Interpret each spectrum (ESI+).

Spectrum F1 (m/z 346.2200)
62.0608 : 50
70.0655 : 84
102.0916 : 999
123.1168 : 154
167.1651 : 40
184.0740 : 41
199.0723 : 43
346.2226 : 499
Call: Fragments with one fitting formula: 123.1168 C9H15+, 70.0655 C4H8N+. Candidate ion formulas, none certain: C21H32NOS+ 0.49. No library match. Eluted at 0.9 min.

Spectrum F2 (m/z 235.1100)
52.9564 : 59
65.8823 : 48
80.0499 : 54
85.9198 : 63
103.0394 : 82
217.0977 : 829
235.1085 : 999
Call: Fragments with one fitting formula: 103.0394 C4H7O3+, 80.0499 C5H6N+. Formula: undetermined. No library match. Eluted at 0.7 min.

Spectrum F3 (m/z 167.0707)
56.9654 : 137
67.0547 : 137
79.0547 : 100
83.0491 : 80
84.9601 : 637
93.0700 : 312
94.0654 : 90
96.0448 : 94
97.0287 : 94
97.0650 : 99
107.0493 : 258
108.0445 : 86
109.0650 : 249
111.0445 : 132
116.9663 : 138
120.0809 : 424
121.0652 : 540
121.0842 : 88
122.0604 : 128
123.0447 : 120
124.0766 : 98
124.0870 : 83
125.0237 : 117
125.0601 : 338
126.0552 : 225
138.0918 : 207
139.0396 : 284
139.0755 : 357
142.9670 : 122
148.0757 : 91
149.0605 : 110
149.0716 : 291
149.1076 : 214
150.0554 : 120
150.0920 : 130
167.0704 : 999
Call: Neutral losses: CO to 139.0755, C2H2O to 125.0601, CH2O2 to 121.0652, C2H2O3 to 93.0700. Fragments with one fitting formula: 139.0396 C7H7O3+, 125.0601 C7H9O2+, 125.0237 C6H5O3+, 123.0447 C7H7O2+, 122.0604 C7H8NO+, 121.0652 C8H9O+, 111.0445 C6H7O2+, 97.0287 C5H5O2+, 96.0448 C5H6NO+, 94.0654 C6H8N+, 93.0700 C7H9+, 79.0547 C6H7+, 67.0547 C5H7+. Formula: undetermined. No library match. Eluted at 0.7 min.

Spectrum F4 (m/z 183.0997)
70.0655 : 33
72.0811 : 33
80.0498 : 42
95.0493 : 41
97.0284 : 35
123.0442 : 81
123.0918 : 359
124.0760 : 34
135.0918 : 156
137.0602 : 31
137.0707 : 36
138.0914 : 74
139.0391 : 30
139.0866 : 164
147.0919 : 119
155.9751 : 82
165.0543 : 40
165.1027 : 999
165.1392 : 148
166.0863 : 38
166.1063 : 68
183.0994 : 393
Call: Reads as inorganic or metal-containing ion. This scan alone may not settle the call. Eluted at 0.8 min.

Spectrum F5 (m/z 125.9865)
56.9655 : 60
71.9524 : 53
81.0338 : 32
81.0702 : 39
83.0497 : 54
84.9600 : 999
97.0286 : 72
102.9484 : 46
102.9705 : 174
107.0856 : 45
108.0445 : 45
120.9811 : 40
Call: Reads as calcium adduct ion (CaC3H4NO2+). Eluted at 0.8 min.

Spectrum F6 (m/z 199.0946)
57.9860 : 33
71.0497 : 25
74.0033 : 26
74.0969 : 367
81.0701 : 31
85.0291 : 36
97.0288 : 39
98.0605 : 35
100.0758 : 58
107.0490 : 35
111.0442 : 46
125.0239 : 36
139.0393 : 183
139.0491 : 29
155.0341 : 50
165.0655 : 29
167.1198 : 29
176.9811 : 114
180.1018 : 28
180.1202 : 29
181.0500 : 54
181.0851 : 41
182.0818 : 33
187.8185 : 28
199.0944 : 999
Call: Composition C8H16NaO4+; not identified further. This ion alone may not settle the call. Eluted at 0.7 min.

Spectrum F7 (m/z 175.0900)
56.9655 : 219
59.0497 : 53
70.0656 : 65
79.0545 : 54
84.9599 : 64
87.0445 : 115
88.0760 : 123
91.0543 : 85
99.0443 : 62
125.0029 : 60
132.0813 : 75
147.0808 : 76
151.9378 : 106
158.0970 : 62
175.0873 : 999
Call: Fragments with one fitting formula: 88.0760 C4H10NO+, 70.0656 C4H8N+, 59.0497 C3H7O+. Formula: undetermined. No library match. Eluted at 0.8 min.

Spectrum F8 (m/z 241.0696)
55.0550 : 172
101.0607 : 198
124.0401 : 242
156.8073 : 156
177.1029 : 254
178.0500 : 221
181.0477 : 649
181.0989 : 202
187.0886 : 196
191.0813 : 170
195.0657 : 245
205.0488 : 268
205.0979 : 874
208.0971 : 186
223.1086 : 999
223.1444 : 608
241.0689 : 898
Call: Best ion formula, uncertain: C9H14NaO6+. This scan alone may not settle the call. Eluted at 0.7 min.

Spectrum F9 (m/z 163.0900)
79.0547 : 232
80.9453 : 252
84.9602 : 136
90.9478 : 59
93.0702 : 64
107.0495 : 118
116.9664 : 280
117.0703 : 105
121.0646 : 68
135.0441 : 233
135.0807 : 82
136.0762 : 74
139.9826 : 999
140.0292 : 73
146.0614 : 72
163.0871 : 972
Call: Formula: undetermined. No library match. Eluted at 0.9 min.

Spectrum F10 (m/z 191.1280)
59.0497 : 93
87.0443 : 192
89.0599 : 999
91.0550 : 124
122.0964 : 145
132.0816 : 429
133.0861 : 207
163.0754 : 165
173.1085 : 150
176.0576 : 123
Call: Fragments with one fitting formula: 132.0816 C9H10N+, 122.0964 C8H12N+, 89.0599 C4H9O2+, 87.0443 C4H7O2+, 59.0497 C3H7O+. Formula: undetermined. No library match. Eluted at 0.9 min.

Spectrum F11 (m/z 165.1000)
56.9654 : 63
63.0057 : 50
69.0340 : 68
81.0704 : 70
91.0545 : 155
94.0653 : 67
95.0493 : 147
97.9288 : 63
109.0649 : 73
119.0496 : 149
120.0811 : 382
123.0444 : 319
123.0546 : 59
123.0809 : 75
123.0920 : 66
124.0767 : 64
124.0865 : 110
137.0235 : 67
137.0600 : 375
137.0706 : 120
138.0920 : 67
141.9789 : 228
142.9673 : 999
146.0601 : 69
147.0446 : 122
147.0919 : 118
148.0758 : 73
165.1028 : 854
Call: Fragments with one fitting formula: 124.0865 C6H10N3+, 123.0920 C7H11N2+, 81.0704 C6H9+, 69.0340 C4H5O+. Formula: undetermined. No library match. Eluted at 0.8 min.

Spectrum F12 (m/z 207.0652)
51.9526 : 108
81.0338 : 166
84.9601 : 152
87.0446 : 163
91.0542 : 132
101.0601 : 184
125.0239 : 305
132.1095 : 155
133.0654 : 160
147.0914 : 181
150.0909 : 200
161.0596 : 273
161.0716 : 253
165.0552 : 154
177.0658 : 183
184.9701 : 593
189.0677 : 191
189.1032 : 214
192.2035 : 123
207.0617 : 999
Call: Best ion formula, uncertain: C11H11O4+. Eluted at 0.8 min.

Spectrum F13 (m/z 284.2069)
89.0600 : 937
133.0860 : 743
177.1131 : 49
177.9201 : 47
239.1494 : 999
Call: [M+NH4]+ of C12H26O6; best candidate, uncertain: 3,6,9,12,15-Pentaoxaheptadecan-1-ol, CCOCCOCCOCCOCCOCCO. Eluted at 0.8 min.
Annotated peaks: m/z 89.0600 C4H9O2+; m/z 133.0860 C6H13O3+; m/z 239.1494 C10H23O6+ loss of C2H7N
Chance of each structure for C12H26O6 [M+NH4]+: 3,6,9,12,15-Pentaoxaheptadecan-1-ol, CCOCCOCCOCCOCCOCCO 0.54; none of these 0.46

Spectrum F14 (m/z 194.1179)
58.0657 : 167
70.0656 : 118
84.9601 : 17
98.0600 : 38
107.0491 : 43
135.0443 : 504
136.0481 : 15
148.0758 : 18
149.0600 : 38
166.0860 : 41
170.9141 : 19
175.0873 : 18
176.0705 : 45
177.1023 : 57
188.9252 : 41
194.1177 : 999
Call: [M]+ of C11H16NO2; best candidate, uncertain: (4-carboxyphenyl)methyl-trimethylazanium, C[N+](C)(C)Cc1ccc(C(=O)O)cc1. Eluted at 0.7 min.
Annotated peaks: m/z 58.0657 C3H8N+; m/z 70.0656 C4H8N+; m/z 98.0600 C5H8NO+ loss of C6H8O; m/z 107.0491 C7H7O+ loss of C4H9NO; m/z 135.0443 C8H7O2+ loss of C3H9N; m/z 149.0600 C9H9O2+ loss of C2H7N; m/z 166.0860 C9H12NO2+ loss of C2H4; m/z 194.1177 precursor
Chance of each structure for C11H16NO2 [M]+: (4-carboxyphenyl)methyl-trimethylazanium, C[N+](C)(C)Cc1ccc(C(=O)O)cc1 0.52; (3-carboxyphenyl)methyl-trimethylazanium, C[N+](C)(C)Cc1cccc(C(=O)O)c1 0.06; none of these 0.42

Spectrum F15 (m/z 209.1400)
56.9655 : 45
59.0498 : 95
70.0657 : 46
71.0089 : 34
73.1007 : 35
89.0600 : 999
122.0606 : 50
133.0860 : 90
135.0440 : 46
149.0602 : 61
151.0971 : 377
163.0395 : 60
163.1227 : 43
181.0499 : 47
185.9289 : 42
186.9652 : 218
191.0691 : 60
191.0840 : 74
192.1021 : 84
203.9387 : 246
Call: Ion C9H21O5+, likely [M+H]+ of C9H20O5; structure open. This scan alone may not settle the call. Eluted at 0.9 min.
Annotated peaks: m/z 59.0498 C3H7O+; m/z 89.0600 C4H9O2+; m/z 133.0860 C6H13O3+ loss of C3H8O2; m/z 151.0971 C6H15O4+ loss of C3H6O
Chance of each structure for C9H20O5 [M+H]+: 2-[2-[2-(2-hydroxyethoxy)ethoxy]ethoxy]propan-1-ol, CC(CO)OCCOCCOCCO (in silico) 0.06; COCCOCCOCCOCCO 0.04; 3-[2-[2-(2-hydroxyethoxy)ethoxy]ethoxy]propan-1-ol, OCCCOCCOCCOCCO (in silico) 0.03; none of these 0.87

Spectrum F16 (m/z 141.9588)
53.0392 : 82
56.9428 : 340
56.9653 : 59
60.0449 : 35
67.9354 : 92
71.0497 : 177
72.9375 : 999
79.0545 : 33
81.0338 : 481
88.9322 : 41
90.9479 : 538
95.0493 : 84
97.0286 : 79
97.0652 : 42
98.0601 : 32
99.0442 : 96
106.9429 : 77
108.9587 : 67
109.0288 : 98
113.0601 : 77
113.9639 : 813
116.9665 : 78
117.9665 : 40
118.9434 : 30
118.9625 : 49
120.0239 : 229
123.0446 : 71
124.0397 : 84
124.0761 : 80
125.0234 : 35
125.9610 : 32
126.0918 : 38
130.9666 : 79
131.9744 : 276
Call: Reads as inorganic or metal-containing ion. Eluted at 0.7 min.

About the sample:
Organism: Homo sapiens
Acquired on: Q Exactive
Study design: Untargeted LC-MS/MS of saliva from adults with a range of depressive symptoms, lean to obese, to link the oral microbiome and metabolome with obesity, depressive symptoms and inflammation. Saliva was collected at five times across one day. Water blanks and standard mixes were run alongside.
Extract: 80% methanol
Time: 16:00 h
Material: saliva
Project: SEED - Saliva Dataset
Keywords: saliva, human, SEED
